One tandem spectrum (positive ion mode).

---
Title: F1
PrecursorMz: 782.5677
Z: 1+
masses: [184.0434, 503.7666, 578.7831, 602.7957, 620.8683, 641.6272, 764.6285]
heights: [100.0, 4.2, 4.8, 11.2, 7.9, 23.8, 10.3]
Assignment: Ion formula probably C44H81NO8P+. Class: Glycerophospholipids. It comes off at 49.9 min.

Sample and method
Sample origin: Mus musculus
MS platform: LTQ Orbitrap Velos
Study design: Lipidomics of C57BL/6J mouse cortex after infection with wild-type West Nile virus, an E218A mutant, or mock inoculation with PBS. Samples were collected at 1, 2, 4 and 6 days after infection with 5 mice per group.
Time: 6 days
Method: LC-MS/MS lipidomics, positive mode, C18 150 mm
Extract: MPLEx chloroform/methanol, lipid phase
Material: brain cortex
Treatment: West Nile virus E218A mutant
Strain: C57BL/6J
Data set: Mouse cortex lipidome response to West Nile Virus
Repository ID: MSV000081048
